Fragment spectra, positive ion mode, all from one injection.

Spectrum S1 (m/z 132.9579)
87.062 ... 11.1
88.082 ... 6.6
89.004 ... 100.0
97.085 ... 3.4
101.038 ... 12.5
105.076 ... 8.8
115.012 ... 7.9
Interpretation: Reads as inorganic or metal-containing ion. This scan alone may not settle the call. Elutes at 0.9 min.

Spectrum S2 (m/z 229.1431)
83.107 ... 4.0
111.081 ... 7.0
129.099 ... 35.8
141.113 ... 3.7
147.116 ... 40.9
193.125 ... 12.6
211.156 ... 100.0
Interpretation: Tentative composition C12H21O4+. Much of the strong signal is not assigned to this ion. Elutes at 0.9 min.

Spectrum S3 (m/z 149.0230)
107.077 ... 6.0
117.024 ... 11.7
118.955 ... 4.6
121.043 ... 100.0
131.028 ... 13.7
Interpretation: Tentative composition C8H5O3+. This scan alone may not settle the call. Much of the strong signal is not assigned to this ion. Elutes at 0.9 min.

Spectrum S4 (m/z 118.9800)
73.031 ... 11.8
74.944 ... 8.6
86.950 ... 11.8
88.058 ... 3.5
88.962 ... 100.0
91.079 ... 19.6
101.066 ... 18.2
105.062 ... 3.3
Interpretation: Reads as inorganic or metal-containing ion. This scan alone may not settle the call. Elutes at 0.9 min.

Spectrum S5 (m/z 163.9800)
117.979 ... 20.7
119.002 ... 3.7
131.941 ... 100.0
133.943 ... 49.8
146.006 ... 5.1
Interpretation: Reads as inorganic or metal-containing ion. This scan alone may not settle the call. Elutes at 1.0 min.

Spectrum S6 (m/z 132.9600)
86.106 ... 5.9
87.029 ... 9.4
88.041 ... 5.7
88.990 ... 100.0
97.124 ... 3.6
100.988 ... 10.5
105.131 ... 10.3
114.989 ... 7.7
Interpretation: Reads as inorganic or metal-containing ion. This scan alone may not settle the call. Elutes at 1.0 min.

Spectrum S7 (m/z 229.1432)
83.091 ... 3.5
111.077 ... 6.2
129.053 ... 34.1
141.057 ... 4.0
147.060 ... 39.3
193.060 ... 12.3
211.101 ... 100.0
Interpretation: Composition C12H21O4+; not identified further. This scan alone may not settle the call. Much of the strong signal is not assigned to this ion. Elutes at 1.0 min.

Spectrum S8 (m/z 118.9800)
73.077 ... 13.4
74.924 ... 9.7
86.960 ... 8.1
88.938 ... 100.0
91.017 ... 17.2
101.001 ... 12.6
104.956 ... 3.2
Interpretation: Reads as inorganic or metal-containing ion. This scan alone may not settle the call. Elutes at 1.0 min.

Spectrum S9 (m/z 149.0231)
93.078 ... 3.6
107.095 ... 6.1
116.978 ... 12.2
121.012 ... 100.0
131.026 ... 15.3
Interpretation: Tentative composition C8H5O3+. This scan alone may not settle the call. Much of the strong signal is not assigned to this ion. Elutes at 1.0 min.

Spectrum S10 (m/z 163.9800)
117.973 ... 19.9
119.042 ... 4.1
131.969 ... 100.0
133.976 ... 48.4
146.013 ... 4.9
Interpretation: Reads as inorganic or metal-containing ion. Elutes at 1.0 min.

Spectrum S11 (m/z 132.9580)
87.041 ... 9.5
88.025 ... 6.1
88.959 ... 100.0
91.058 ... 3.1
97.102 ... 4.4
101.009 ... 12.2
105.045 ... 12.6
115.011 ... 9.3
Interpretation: Reads as inorganic or metal-containing ion. This scan alone may not settle the call. Elutes at 1.0 min.

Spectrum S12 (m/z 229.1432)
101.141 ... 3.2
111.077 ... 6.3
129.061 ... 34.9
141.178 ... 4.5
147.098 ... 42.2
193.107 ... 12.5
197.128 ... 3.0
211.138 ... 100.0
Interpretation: Tentative composition C12H21O4+. This scan alone may not settle the call. Much of the strong signal is not assigned to this ion. Elutes at 1.0 min.

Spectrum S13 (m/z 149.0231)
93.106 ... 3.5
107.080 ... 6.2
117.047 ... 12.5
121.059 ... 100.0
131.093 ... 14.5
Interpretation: Tentative composition C8H5O3+. This scan alone may not settle the call. Much of the strong signal is not assigned to this ion. Elutes at 1.0 min.

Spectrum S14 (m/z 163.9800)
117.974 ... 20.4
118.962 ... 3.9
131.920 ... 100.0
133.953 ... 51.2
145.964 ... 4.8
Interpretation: Reads as inorganic or metal-containing ion. Elutes at 1.0 min.

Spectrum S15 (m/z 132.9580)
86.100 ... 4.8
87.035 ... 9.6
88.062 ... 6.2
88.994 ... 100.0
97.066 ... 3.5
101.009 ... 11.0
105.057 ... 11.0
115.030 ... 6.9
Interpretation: Reads as inorganic or metal-containing ion. This scan alone may not settle the call. Elutes at 1.0 min.

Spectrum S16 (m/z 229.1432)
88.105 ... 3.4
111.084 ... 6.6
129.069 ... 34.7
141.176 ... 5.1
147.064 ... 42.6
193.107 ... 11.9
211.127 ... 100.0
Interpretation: Tentative composition C12H21O4+. This scan alone may not settle the call. Much of the strong signal is not assigned to this ion. Elutes at 1.0 min.

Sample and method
Organism: Homo sapiens
Acquired on: LTQ Orbitrap Velos (Thermo Scientific)
Preparation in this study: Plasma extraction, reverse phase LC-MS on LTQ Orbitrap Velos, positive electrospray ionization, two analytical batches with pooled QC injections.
Sample metadata: material: maternal plasma
Title: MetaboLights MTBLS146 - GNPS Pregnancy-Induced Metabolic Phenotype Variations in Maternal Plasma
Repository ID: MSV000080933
